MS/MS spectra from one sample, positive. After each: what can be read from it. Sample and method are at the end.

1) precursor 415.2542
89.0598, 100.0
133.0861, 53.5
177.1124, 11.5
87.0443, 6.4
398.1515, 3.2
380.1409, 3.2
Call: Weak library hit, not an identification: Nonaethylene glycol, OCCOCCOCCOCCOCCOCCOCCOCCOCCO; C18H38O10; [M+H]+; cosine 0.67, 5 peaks. Small ions: 133.0861 C6H13O3+, 89.0598 C4H9O2+, 87.0443 C4H7O2+. RT = 231 s

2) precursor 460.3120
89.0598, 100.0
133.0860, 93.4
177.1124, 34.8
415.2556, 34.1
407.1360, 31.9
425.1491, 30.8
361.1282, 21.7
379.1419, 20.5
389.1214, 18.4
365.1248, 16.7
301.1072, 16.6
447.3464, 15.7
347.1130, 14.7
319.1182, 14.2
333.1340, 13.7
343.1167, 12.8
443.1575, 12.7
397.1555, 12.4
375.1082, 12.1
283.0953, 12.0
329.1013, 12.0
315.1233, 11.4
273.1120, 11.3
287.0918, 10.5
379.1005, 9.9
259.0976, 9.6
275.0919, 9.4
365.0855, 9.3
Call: Small ions: 133.0860 C6H13O3+, 89.0598 C4H9O2+. RT = 231 s

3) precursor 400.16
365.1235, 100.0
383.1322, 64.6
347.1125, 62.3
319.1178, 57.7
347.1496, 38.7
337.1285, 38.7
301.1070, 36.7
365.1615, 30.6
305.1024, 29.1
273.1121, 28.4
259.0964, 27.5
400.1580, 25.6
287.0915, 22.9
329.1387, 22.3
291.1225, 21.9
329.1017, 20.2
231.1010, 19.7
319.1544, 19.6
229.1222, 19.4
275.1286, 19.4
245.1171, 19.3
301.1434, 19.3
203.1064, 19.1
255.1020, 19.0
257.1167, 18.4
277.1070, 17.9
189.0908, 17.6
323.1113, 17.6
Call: No confident match or formula. RT = 232 s

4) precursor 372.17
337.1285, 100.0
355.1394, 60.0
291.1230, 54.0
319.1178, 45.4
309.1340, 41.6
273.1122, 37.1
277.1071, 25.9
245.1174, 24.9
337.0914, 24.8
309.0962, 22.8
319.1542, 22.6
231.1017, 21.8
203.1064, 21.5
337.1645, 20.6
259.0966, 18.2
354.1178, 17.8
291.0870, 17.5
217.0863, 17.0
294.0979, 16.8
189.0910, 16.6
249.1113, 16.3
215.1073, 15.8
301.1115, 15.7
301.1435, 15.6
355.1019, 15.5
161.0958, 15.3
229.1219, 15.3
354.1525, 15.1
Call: Likely metal adduct ion. RT = 233 s

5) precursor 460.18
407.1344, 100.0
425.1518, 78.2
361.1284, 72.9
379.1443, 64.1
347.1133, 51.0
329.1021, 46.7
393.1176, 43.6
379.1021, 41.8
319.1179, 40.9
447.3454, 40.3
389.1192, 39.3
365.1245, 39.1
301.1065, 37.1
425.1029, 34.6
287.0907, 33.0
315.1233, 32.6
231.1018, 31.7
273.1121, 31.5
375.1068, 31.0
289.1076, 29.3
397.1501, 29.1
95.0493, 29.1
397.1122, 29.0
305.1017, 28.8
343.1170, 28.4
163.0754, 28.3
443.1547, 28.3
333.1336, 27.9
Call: Small ions: 95.0493 C6H7O+. RT = 233 s

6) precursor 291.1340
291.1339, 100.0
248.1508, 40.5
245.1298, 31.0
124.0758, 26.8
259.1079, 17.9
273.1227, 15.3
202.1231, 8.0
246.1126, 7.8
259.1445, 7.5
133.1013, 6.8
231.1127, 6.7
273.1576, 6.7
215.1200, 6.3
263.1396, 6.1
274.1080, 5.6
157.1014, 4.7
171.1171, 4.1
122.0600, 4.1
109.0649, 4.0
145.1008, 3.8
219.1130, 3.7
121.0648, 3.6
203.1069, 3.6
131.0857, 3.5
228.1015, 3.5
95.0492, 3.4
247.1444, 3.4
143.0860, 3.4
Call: Small ions: 171.1171 C13H15+, 157.1014 C12H13+, 145.1008 C11H13+, 143.0860 C11H11+, 133.1013 C10H13+, 131.0857 C10H11+, 124.0758 C7H10NO+, 122.0600 C7H8NO+, 121.0648 C8H9O+, 109.0649 C7H9O+, 95.0492 C6H7O+. RT = 234 s

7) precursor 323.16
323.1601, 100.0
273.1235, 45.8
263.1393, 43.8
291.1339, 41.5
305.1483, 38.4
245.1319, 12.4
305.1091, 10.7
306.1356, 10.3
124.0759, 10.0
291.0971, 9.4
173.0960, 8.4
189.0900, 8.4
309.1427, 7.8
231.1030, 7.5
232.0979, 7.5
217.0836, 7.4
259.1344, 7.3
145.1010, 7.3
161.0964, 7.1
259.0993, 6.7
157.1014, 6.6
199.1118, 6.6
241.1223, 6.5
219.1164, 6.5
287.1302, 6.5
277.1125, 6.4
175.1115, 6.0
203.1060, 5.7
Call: Small ions: 157.1014 C12H13+, 145.1010 C11H13+, 124.0759 C7H10NO+. RT = 234 s

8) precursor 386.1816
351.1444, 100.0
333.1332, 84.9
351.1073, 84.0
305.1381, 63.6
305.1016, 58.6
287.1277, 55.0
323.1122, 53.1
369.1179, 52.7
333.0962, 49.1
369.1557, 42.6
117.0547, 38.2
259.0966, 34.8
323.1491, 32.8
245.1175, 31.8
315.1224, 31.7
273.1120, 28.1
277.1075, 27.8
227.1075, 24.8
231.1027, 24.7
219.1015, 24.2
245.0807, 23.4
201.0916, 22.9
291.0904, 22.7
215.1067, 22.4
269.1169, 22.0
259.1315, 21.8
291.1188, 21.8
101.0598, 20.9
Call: Small ions: 117.0547 C5H9O3+, 101.0598 C5H9O2+. RT = 234 s

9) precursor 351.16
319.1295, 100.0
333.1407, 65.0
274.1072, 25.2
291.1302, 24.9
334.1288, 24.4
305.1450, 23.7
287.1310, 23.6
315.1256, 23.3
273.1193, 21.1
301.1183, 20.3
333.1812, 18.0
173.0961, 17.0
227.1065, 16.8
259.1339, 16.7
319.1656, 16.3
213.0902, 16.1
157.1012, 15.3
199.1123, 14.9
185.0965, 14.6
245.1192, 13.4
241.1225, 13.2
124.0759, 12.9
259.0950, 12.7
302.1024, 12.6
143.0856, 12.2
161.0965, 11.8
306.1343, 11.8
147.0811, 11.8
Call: Small ions: 157.1012 C12H13+, 143.0856 C11H11+, 124.0759 C7H10NO+. RT = 235 s

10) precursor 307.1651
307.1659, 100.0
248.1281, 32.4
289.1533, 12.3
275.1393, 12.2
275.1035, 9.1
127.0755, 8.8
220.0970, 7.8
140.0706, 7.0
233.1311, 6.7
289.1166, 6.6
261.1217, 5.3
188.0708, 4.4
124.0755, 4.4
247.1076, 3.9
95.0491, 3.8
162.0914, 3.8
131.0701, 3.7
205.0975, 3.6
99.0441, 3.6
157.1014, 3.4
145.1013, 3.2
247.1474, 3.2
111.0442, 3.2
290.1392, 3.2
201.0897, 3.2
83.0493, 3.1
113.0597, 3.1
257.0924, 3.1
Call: Small ions: 157.1014 C12H13+, 145.1013 C11H13+, 140.0706 C7H10NO2+, 127.0755 C7H11O2+, 113.0597 C6H9O2+, 111.0442 C6H7O2+, 99.0441 C5H7O2+, 95.0491 C6H7O+, 83.0493 C5H7O+. RT = 236 s

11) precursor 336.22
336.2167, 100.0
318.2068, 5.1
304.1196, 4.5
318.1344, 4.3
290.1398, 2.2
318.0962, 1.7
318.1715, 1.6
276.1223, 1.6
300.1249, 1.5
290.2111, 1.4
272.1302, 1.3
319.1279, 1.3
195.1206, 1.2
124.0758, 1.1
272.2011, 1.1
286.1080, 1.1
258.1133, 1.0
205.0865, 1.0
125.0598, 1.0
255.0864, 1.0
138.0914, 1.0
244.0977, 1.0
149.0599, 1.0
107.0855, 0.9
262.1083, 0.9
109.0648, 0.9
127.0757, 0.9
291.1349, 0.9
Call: Small ions: 127.0757 C7H11O2+, 125.0598 C7H9O2+, 124.0758 C7H10NO+, 109.0648 C7H9O+, 107.0855 C8H11+. RT = 238 s

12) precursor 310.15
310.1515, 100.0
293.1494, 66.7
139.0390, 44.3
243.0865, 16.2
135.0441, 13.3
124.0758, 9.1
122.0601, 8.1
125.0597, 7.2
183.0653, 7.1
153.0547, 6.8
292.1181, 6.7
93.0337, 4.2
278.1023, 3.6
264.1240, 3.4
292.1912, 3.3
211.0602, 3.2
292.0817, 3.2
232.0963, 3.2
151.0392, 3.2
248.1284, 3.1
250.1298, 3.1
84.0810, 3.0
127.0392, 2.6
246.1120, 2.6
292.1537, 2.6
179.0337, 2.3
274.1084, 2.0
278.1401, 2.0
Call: Small ions: 93.0337 C6H5O+. RT = 238 s

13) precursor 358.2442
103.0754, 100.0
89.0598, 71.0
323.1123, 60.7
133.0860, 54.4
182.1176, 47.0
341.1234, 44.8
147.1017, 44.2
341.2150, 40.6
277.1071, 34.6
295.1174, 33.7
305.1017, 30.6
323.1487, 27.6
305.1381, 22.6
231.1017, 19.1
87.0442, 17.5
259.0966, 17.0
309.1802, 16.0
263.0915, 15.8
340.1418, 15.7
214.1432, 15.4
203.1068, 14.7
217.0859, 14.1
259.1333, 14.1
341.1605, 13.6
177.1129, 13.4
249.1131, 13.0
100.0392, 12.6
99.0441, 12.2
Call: Small ions: 147.1017 C7H15O3+, 133.0860 C6H13O3+, 103.0754 C5H11O2+, 100.0392 C4H6NO2+, 99.0441 C5H7O2+, 89.0598 C4H9O2+, 87.0442 C4H7O2+. RT = 239 s

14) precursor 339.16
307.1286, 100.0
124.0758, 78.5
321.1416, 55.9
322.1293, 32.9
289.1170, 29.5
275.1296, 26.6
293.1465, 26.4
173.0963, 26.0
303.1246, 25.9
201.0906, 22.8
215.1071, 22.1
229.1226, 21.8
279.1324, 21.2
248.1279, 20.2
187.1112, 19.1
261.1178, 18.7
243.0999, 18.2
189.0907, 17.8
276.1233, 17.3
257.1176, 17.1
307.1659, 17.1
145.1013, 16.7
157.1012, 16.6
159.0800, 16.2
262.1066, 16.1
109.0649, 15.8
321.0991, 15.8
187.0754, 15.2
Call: Probably not a sample metabolite as such: calcium adduct ion, CaC15H27N2O4+. RT = 239 s

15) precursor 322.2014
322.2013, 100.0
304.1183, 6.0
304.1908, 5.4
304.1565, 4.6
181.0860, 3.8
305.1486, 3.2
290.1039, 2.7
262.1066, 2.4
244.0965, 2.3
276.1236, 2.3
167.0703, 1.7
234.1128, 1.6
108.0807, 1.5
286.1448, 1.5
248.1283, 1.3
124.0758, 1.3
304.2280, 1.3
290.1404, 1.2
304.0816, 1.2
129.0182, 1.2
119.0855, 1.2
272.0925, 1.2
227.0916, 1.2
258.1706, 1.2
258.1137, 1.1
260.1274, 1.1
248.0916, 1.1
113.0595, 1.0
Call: Small ions: 124.0758 C7H10NO+, 119.0855 C9H11+, 108.0807 C7H10N+. RT = 241 s

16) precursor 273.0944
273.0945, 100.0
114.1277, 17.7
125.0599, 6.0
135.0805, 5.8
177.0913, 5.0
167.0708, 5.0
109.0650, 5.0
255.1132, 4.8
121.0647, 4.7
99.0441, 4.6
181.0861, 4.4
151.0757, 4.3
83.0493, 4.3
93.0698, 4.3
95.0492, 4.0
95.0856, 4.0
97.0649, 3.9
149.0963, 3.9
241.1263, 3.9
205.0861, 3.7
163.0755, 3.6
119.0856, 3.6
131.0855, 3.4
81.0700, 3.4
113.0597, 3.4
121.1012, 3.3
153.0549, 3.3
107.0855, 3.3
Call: Small ions: 149.0963 C10H13O+, 135.0805 C9H11O+, 131.0855 C10H11+, 121.1012 C9H13+, 119.0856 C9H11+, 113.0597 C6H9O2+, 109.0650 C7H9O+, 107.0855 C8H11+, 99.0441 C5H7O2+, 97.0649 C6H9O+, 95.0856 C7H11+, 95.0492 C6H7O+, 93.0698 C7H9+, 83.0493 C5H7O+, 81.0700 C6H9+. RT = 242 s

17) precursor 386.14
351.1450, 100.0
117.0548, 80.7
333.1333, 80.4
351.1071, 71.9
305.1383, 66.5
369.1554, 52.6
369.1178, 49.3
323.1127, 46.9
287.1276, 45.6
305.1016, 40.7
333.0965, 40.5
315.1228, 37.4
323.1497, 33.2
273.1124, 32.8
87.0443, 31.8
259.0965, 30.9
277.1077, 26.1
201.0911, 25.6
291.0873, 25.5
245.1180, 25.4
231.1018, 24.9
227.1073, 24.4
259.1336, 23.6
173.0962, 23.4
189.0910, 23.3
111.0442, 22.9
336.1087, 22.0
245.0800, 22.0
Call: Likely metal adduct ion. RT = 244 s

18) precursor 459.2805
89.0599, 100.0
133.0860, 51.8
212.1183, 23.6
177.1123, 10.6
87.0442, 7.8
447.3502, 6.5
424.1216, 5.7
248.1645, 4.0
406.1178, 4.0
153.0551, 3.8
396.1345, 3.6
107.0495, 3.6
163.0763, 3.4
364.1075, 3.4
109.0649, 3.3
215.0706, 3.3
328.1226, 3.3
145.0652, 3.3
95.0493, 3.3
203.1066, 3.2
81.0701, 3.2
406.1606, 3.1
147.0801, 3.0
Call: Small ions: 133.0860 C6H13O3+, 89.0599 C4H9O2+, 87.0442 C4H7O2+. RT = 244 s

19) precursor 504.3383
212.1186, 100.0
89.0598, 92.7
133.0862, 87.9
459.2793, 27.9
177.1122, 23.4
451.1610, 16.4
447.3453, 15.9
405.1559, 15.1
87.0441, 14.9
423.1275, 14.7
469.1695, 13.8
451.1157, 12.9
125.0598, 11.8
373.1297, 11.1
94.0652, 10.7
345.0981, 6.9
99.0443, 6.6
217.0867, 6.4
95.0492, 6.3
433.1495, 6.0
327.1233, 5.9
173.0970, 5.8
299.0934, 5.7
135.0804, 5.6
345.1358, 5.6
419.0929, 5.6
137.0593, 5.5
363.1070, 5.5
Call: Small ions: 135.0804 C9H11O+, 133.0862 C6H13O3+, 125.0598 C7H9O2+, 99.0443 C5H7O2+, 95.0492 C6H7O+, 94.0652 C6H8N+, 89.0598 C4H9O2+, 87.0441 C4H7O2+. RT = 245 s

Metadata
Source given for the study: environmental samples
MS platform: Q Exactive
Sample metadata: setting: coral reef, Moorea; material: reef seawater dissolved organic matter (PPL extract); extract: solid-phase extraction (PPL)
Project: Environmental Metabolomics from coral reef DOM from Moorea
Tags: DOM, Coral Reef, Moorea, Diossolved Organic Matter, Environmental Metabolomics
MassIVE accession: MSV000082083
